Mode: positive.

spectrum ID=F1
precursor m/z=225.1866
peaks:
81.0713	19% C6H9+
83.0862	23% C6H11+
93.0697	14% C7H9+
95.0861	12% C7H11+
97.1024	29% C7H13+
99.0831	7%
109.1022	9% C8H13+
111.1164	18%
121.1009	29%
123.1160	30%
129.0915	19% C7H13O2+ (loss of C7H12)
133.1051	40%
136.0885	8%
137.0981	8%
141.0922	13% C8H13O2+ (loss of C6H12)
141.9601	11%
147.1184	17% C11H15+ (loss of C3H10O2)
149.1371	20%
151.1148	21%
162.1349	8%
165.1651	40% C12H21+ (loss of C2H4O2)
169.1284	12%
189.1658	75% C14H21+ (loss of 2 H2O)
190.1709	11%
197.1587	9%
207.1761	100% C14H23O+ (loss of H2O)
208.1815	17%
225.1861	34% C14H25O2+ (precursor)
END
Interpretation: Likely formula C14H24O2 ([M+H]+, ion C14H25O2+). Observed at 5.0 min.

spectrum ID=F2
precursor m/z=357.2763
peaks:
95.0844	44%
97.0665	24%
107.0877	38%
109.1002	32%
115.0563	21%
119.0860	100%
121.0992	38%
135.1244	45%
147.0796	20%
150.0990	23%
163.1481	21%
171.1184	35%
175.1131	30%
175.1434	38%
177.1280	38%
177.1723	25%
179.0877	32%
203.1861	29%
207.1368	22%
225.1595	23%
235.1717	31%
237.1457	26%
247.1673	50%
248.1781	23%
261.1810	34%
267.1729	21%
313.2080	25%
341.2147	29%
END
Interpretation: Small ions: 119.0860 C9H11+. No confident formula. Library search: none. Observed at 4.3 min.

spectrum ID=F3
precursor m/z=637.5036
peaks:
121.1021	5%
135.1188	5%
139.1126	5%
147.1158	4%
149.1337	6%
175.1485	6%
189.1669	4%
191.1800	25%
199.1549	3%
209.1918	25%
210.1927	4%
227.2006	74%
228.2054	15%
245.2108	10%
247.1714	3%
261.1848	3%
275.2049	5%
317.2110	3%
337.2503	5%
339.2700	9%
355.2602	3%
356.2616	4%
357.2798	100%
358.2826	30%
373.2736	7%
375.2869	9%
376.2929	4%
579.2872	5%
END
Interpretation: Small ions: 149.1337 C11H17+, 121.1021 C9H13+. No confident formula. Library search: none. Observed at 5.4 min.

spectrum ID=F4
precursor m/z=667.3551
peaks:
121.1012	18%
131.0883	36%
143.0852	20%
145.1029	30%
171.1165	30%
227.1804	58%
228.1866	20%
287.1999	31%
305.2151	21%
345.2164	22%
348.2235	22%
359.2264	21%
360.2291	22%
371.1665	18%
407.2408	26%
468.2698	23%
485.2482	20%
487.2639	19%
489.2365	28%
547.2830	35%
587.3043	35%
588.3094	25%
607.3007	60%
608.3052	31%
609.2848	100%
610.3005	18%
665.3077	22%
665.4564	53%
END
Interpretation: Small ions: 145.1029 C11H13+, 121.1012 C9H13+. No confident formula. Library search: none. Observed at 5.7 min.

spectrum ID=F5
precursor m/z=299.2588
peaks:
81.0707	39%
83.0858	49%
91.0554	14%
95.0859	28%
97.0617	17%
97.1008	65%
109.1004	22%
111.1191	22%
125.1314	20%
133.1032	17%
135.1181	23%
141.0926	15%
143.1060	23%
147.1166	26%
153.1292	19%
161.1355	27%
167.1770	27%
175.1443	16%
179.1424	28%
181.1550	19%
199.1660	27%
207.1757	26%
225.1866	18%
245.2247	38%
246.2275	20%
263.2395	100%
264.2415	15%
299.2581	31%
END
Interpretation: Composition C18H35O3+; not identified further. Observed at 5.0 min.

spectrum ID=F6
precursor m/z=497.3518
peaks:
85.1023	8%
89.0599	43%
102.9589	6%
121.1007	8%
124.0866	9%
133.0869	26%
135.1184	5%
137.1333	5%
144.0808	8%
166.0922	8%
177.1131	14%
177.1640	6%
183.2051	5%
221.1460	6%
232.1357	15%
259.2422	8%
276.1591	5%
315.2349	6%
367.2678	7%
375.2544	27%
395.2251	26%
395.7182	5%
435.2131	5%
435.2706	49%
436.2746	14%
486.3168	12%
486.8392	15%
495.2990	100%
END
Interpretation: Small ions: 133.0869 C6H13O3+, 89.0599 C4H9O2+, 85.1023 C6H13+. Often a marker: 133.0869 (polyethylene glycol unit), 89.0599 (polyethylene glycol unit); isomers are possible. No confident formula. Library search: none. Observed at 6.7 min.

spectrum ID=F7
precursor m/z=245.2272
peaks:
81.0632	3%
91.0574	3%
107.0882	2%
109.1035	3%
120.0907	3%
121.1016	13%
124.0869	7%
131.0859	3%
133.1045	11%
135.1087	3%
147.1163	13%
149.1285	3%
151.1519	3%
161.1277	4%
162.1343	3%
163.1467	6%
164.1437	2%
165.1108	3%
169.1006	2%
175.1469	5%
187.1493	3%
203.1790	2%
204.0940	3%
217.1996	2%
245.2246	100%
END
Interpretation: Small ions: 131.0859 C10H11+, 121.1016 C9H13+. No confident formula. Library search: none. Observed at 6.1 min.

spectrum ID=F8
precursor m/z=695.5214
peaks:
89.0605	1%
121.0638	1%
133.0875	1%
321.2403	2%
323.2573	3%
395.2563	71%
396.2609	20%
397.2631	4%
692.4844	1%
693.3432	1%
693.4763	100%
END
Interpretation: Composition C42H72NaO6+; not identified further. This ion alone may not settle the call. Observed at 6.6 min.

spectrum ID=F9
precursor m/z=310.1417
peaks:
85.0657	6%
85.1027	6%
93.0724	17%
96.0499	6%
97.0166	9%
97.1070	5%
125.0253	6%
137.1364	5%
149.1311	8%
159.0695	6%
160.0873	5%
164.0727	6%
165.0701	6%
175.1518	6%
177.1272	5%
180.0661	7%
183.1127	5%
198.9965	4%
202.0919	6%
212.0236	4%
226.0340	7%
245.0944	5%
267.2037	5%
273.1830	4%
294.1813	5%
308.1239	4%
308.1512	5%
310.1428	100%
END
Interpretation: Composition C17H21NNaO3+; not identified further. This ion alone may not settle the call. Observed at 4.9 min.

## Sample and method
Source: Homo sapiens
Instrument: maXis impact HD
Run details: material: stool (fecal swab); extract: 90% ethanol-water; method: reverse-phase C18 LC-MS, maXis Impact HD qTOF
Study: American Gut Phase 1 - Metabolomics
Keywords: human, stool, fecal, metabolome
